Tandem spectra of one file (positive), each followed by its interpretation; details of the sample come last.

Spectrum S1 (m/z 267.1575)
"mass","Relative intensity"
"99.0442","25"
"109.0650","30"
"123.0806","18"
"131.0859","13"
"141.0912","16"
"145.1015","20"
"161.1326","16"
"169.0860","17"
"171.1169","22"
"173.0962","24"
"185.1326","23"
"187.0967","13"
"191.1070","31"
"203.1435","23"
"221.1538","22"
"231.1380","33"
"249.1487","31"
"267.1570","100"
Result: Ion formula probably C13H24NaO4+. A better scan would help confirm this. Observed at 2.6 min.
Fragment ions: 267.1570 C13H24NaO4+ precursor | 187.0967 C9H15O4+ | 171.1169 C13H15+ | 169.0860 C9H13O3+ | 161.1326 C12H17+ | 145.1015 C11H13+ | 141.0912 C8H13O2+ | 131.0859 C10H11+ | 123.0806 C8H11O+ | 109.0650 C7H9O+ | 99.0442 C5H7O2+

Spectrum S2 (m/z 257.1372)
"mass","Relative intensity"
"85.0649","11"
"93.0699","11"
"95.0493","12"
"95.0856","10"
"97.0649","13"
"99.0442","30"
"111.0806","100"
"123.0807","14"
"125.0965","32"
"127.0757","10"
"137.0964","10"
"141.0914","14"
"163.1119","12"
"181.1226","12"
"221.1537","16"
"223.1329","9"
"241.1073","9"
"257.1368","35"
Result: By mass alone: 163.1119 C11H15O+, 141.0914 C8H13O2+, 137.0964 C9H13O+, 127.0757 C7H11O2+, 125.0965 C8H13O+, 123.0807 C8H11O+, 111.0806 C7H11O+, 99.0442 C5H7O2+, 97.0649 C6H9O+, 95.0856 C7H11+, 95.0493 C6H7O+, 93.0699 C7H9+, 85.0649 C5H9O+. Observed at 2.6 min.

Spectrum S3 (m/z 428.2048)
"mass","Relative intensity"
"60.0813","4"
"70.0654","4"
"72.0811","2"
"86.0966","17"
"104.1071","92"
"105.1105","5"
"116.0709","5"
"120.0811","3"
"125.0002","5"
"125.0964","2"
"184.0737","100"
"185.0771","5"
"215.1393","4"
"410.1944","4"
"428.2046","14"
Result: Probably LPC 9:1;O2, C17H34NO9P, as [M+H]+. Observed at 2.6 min.
Fragment ions: 428.2046 C17H35NO9P+ precursor | 184.0737 C5H15NO4P+ | 125.0002 C2H6O4P+ | 116.0709 C5H10NO2+ | 104.1071 C5H14NO+ | 86.0966 C5H12N+ | 70.0654 C4H8N+

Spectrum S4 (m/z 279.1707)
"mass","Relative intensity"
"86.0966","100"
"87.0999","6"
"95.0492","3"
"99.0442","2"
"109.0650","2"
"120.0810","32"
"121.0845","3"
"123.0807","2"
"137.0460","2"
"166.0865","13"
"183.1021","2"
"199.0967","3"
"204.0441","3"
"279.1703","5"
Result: [M+H]+ of C15H22N2O3; a weak lead is H-Leu-Phe-OH, CC(C)CC(N)C(=O)NC(Cc1ccccc1)C(=O)O or something close to it. Class: Carboxylic acids and derivatives. Observed at 2.6 min.
Possible structures for C15H22N2O3 [M+H]+ (probability): 0.51 H-Leu-Phe-OH, CC(C)CC(N)C(=O)NC(Cc1ccccc1)C(=O)O | 0.06 H-Ile-Phe, CCC(C)C(N)C(=O)NC(Cc1ccccc1)C(=O)O | 0.43 not listed
Fragment ions: 279.1703 C15H23N2O3+ precursor | 166.0865 C9H12NO2+ | 120.0810 C8H10N+ | 86.0966 C5H12N+

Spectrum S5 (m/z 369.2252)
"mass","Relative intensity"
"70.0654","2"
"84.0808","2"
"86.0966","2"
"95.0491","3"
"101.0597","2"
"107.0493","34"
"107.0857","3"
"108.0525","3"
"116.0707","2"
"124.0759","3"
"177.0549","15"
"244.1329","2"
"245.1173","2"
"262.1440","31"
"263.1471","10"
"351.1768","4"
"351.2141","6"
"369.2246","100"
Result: Losses from the precursor: H2O to 351.2141. By mass alone: 124.0759 C7H10NO+, 116.0707 C5H10NO2+, 107.0857 C8H11+, 107.0493 C7H7O+, 101.0597 C5H9O2+, 95.0491 C6H7O+, 86.0966 C5H12N+, 84.0808 C5H10N+, 70.0654 C4H8N+. Observed at 2.6 min.

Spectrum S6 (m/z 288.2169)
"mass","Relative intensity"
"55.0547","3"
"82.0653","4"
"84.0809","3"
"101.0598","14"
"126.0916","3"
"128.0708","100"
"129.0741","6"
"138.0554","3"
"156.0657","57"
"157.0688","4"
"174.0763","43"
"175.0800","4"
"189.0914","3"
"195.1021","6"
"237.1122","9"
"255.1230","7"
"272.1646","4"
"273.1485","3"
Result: Ion formula probably C15H30NO4+. A better scan would help confirm this. Observed at 2.7 min.
Fragment ions: 174.0763 C7H12NO4+ | 156.0657 C7H10NO3+ | 101.0598 C5H9O2+

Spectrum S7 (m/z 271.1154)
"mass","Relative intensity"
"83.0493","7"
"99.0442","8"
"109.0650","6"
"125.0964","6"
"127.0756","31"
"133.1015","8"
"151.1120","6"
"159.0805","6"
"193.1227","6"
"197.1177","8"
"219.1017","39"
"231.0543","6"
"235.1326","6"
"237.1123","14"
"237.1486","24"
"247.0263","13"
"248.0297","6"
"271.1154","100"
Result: The ion is C11H20NaO6+. Another ion of the same compound would help confirm this. Observed at 2.7 min.

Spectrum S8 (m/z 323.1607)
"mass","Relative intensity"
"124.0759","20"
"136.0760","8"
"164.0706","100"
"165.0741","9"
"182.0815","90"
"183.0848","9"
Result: Ion formula probably C16H23N2O5+. Observed at 2.7 min.
Fragment ions: 182.0815 C9H12NO3+ | 164.0706 C9H10NO2+ | 136.0760 C8H10NO+ | 124.0759 C7H10NO+

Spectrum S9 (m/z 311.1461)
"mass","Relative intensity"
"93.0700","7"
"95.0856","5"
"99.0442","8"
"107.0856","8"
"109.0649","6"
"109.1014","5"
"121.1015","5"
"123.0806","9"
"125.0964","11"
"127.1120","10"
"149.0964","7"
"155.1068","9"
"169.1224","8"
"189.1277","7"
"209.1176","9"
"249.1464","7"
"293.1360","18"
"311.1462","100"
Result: C14H24NaO6+; most likely C14H24O6 as [M+Na]+. No structure assigned. Observed at 2.7 min.
Fragment ions: 311.1462 C14H24NaO6+ precursor | 293.1360 C14H22NaO5+ | 249.1464 C13H22NaO3+ | 209.1176 C12H17O3+ | 189.1277 C13H17O+ | 169.1224 C10H17O2+ | 155.1068 C9H15O2+ | 149.0964 C10H13O+ | 127.1120 C8H15O+ | 125.0964 C8H13O+ | 123.0806 C8H11O+ | 121.1015 C9H13+ | 109.1014 C8H13+ | 109.0649 C7H9O+ | 107.0856 C8H11+ | 99.0442 C5H7O2+ | 95.0856 C7H11+ | 93.0700 C7H9+

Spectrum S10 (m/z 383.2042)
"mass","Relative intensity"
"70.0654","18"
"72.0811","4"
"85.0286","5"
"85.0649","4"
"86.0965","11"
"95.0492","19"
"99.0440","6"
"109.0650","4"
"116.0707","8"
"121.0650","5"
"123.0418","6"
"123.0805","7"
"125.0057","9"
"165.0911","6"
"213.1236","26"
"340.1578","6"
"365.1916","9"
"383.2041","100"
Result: By mass alone: 123.0805 C8H11O+, 121.0650 C8H9O+, 116.0707 C5H10NO2+, 109.0650 C7H9O+, 99.0440 C5H7O2+, 95.0492 C6H7O+, 86.0965 C5H12N+, 85.0649 C5H9O+, 85.0286 C4H5O2+, 72.0811 C4H10N+, 70.0654 C4H8N+. Observed at 2.7 min.

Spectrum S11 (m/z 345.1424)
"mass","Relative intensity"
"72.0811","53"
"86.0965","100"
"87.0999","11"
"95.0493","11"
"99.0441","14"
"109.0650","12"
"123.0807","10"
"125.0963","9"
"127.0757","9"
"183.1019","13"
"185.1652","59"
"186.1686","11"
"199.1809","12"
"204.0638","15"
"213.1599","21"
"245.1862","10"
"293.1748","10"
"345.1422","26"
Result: Ion formula probably C16H22N2NaO5+. Another ion of the same compound would help confirm this. Observed at 2.7 min.
Fragment ions: 345.1422 C16H22N2NaO5+ precursor | 204.0638 C9H11NNaO3+ | 183.1019 C10H15O3+ | 127.0757 C7H11O2+ | 125.0963 C8H13O+ | 123.0807 C8H11O+ | 109.0650 C7H9O+ | 99.0441 C5H7O2+ | 95.0493 C6H7O+ | 86.0965 C5H12N+ | 72.0811 C4H10N+

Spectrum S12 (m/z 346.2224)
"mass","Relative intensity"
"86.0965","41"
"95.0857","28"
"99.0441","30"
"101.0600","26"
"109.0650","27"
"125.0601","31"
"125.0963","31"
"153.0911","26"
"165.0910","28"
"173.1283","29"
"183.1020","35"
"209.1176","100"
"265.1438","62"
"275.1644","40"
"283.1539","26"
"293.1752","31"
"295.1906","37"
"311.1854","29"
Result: Ion formula probably C17H32NO6+. Observed at 2.8 min.
Fragment ions: 311.1854 C17H27O5+ | 293.1752 C17H25O4+ | 283.1539 C15H23O5+ | 275.1644 C17H23O3+ | 265.1438 C15H21O4+ | 183.1020 C10H15O3+ | 165.0910 C10H13O2+ | 153.0911 C9H13O2+ | 125.0963 C8H13O+ | 125.0601 C7H9O2+ | 109.0650 C7H9O+ | 101.0600 C5H9O2+ | 99.0441 C5H7O2+ | 95.0857 C7H11+

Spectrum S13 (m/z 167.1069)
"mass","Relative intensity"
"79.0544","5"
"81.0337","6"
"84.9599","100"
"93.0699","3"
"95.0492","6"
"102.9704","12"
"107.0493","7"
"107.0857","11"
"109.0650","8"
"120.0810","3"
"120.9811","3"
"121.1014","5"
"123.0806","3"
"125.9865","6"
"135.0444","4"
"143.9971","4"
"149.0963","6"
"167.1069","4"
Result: C10H15O2+; most likely C10H14O2 as [M+H]+. No structure assigned. Much of the strong signal is not assigned to this ion. Observed at 2.8 min.

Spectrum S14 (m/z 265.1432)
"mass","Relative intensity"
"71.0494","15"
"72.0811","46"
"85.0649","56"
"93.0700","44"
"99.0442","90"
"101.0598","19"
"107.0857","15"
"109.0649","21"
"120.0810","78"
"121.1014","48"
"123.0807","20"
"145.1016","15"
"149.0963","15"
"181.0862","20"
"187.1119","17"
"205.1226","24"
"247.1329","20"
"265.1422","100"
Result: Losses from the precursor: H2O to 247.1329, C2H4O2 to 205.1226. By mass alone: 149.0963 C10H13O+, 145.1016 C11H13+, 123.0807 C8H11O+, 121.1014 C9H13+, 120.0810 C8H10N+, 109.0649 C7H9O+, 107.0857 C8H11+, 101.0598 C5H9O2+, 99.0442 C5H7O2+, 93.0700 C7H9+, 85.0649 C5H9O+, 72.0811 C4H10N+, 71.0494 C4H7O+. Observed at 2.8 min.

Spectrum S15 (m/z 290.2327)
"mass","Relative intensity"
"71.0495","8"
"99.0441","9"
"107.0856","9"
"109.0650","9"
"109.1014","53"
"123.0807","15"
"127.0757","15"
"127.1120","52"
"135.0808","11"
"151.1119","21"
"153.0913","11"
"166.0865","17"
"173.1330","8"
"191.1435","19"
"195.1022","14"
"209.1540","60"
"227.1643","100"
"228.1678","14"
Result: C15H32NO4+; most likely C15H28O4 as [M+NH4]+. No structure assigned. Observed at 2.8 min.
Fragment ions: 227.1643 C13H23O3+ | 209.1540 C13H21O2+ | 191.1435 C13H19O+ | 173.1330 C13H17+ | 153.0913 C9H13O2+ | 151.1119 C10H15O+ | 135.0808 C9H11O+ | 127.1120 C8H15O+ | 127.0757 C7H11O2+ | 123.0807 C8H11O+ | 109.1014 C8H13+ | 109.0650 C7H9O+ | 107.0856 C8H11+ | 99.0441 C5H7O2+ | 71.0495 C4H7O+

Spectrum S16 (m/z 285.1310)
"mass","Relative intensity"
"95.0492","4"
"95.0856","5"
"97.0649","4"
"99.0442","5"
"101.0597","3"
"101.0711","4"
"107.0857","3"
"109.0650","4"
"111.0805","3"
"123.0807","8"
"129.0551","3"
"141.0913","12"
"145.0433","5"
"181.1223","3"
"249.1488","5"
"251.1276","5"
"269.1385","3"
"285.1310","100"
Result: By mass alone: 141.0913 C8H13O2+, 129.0551 C6H9O3+, 123.0807 C8H11O+, 111.0805 C7H11O+, 109.0650 C7H9O+, 107.0857 C8H11+, 101.0711 C4H9N2O+, 101.0597 C5H9O2+, 99.0442 C5H7O2+, 97.0649 C6H9O+, 95.0856 C7H11+, 95.0492 C6H7O+. Observed at 2.9 min.

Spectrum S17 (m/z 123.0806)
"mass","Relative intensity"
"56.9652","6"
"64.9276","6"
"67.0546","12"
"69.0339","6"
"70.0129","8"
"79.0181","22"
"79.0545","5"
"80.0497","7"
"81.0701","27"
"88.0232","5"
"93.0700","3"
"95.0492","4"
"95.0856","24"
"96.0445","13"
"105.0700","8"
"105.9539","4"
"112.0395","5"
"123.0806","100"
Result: C8H11O+; most likely C8H10O as [M+H]+. No structure assigned. Observed at 2.9 min.
Fragment ions: 123.0806 C8H11O+ precursor | 105.0700 C8H9+ | 95.0856 C7H11+ | 95.0492 C6H7O+ | 93.0700 C7H9+ | 81.0701 C6H9+ | 79.0545 C6H7+ | 79.0181 C5H3O+ | 69.0339 C4H5O+ | 67.0546 C5H7+

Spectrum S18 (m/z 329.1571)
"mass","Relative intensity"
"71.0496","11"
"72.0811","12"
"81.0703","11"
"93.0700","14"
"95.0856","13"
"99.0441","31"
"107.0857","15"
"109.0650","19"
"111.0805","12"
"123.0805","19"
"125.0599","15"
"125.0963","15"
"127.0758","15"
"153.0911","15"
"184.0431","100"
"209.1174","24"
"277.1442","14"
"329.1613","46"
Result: The ion is C14H26NaO7+. Another ion of the same compound would help confirm this. Observed at 2.9 min.
Fragment ions: 329.1613 C14H26NaO7+ precursor | 209.1174 C12H17O3+ | 153.0911 C9H13O2+ | 127.0758 C7H11O2+ | 125.0963 C8H13O+ | 125.0599 C7H9O2+ | 123.0805 C8H11O+ | 111.0805 C7H11O+ | 109.0650 C7H9O+ | 107.0857 C8H11+ | 99.0441 C5H7O2+ | 95.0856 C7H11+ | 93.0700 C7H9+ | 81.0703 C6H9+ | 71.0496 C4H7O+

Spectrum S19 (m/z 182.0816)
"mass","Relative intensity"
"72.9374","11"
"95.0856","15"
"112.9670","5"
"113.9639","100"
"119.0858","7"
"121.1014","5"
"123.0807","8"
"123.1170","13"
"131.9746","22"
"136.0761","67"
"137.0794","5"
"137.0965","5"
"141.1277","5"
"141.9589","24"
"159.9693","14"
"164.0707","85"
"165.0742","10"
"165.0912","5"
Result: C9H12NO3+; most likely C9H11NO3 as [M+H]+. No structure assigned. Much of the strong signal is not assigned to this ion. Observed at 2.9 min.

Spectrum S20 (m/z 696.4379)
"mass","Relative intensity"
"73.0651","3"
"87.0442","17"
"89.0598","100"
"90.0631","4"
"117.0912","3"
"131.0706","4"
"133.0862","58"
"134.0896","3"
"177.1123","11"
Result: [M+NH4]+ of C30H62O16, probably HO-PEG15-OH, OCCOCCOCCOCCOCCOCCOCCOCCOCCOCCOCCOCCOCCOCCOCCO. Class: Organooxygen compounds. Observed at 2.9 min.
Possible structures for C30H62O16 [M+NH4]+ (probability): 0.89 HO-PEG15-OH, OCCOCCOCCOCCOCCOCCOCCOCCOCCOCCOCCOCCOCCOCCOCCO | 0.11 not listed
Fragment ions: 177.1123 C8H17O4+ | 133.0862 C6H13O3+ | 131.0706 C6H11O3+ | 89.0598 C4H9O2+ | 87.0442 C4H7O2+

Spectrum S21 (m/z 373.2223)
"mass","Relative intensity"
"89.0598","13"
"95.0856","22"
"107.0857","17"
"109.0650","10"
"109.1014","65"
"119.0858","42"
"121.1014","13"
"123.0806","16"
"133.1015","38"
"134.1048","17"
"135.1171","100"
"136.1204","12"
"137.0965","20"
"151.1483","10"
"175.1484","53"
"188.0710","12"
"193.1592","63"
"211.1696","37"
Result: C19H33O7+; most likely C19H32O7 as [M+H]+. No structure assigned. Observed at 2.9 min.
Possible structures for C19H32O7 [M+H]+ (probability): 0.12 CC1=CC(=O)CC(C)(C)C1CCC(C)OC1OC(CO)C(O)C(O)C1O | 0.88 not listed
Fragment ions: 211.1696 C13H23O2+ | 193.1592 C13H21O+ | 175.1484 C13H19+ | 151.1483 C11H19+ | 137.0965 C9H13O+ | 135.1171 C10H15+ | 133.1015 C10H13+ | 123.0806 C8H11O+ | 121.1014 C9H13+ | 119.0858 C9H11+ | 109.1014 C8H13+ | 109.0650 C7H9O+ | 107.0857 C8H11+ | 95.0856 C7H11+ | 89.0598 C4H9O2+

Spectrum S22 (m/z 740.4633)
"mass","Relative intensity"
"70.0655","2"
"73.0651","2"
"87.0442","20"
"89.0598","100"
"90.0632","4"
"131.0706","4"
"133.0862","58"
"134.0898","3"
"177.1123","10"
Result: [M+NH4]+ of C32H66O17, probably HO-PEG16-OH, OCCOCCOCCOCCOCCOCCOCCOCCOCCOCCOCCOCCOCCOCCOCCOCCO. Class: Organooxygen compounds. Observed at 2.9 min.
Possible structures for C32H66O17 [M+NH4]+ (probability): 0.84 HO-PEG16-OH, OCCOCCOCCOCCOCCOCCOCCOCCOCCOCCOCCOCCOCCOCCOCCOCCO | 0.16 not listed
Fragment ions: 177.1123 C8H17O4+ | 133.0862 C6H13O3+ | 131.0706 C6H11O3+ | 89.0598 C4H9O2+ | 87.0442 C4H7O2+

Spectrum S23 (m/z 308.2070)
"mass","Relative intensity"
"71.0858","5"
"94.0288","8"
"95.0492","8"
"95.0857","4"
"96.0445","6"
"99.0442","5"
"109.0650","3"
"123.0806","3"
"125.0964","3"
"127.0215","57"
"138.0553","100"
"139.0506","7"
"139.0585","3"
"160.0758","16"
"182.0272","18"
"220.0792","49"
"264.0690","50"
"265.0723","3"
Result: The ion is C14H30NO6+. A better scan would help confirm this. Much of the strong signal is not assigned to this ion. Observed at 3.0 min.

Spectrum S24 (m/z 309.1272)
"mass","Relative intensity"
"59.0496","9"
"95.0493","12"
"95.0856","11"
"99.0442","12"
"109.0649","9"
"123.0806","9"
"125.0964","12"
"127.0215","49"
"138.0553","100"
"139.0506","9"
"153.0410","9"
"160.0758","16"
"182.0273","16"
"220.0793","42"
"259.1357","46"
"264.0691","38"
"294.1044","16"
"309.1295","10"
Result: Losses from the precursor: C2H7N to 264.0691. By mass alone: 139.0506 C6H7N2O2+, 138.0553 C7H8NO2+, 125.0964 C8H13O+, 123.0806 C8H11O+, 109.0649 C7H9O+, 99.0442 C5H7O2+, 95.0856 C7H11+, 95.0493 C6H7O+, 59.0496 C3H7O+. Observed at 3.0 min.

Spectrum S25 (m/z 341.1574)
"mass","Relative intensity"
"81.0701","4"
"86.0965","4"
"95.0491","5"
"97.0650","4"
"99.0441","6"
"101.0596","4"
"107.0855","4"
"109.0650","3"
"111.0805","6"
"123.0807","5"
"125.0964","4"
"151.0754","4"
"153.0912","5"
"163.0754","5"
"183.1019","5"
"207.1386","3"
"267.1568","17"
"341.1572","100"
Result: Losses from the precursor: C2H2O3 to 267.1568. By mass alone: 153.0912 C9H13O2+, 125.0964 C8H13O+, 123.0807 C8H11O+, 111.0805 C7H11O+, 109.0650 C7H9O+, 107.0855 C8H11+, 101.0596 C5H9O2+, 99.0441 C5H7O2+, 97.0650 C6H9O+, 95.0491 C6H7O+, 86.0965 C5H12N+, 81.0701 C6H9+. Observed at 3.0 min.

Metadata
Species: Homo sapiens
Instrument: Q Exactive
Study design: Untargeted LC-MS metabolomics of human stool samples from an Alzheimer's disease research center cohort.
Material: stool
Study: U19 Stanford ADRC Samples
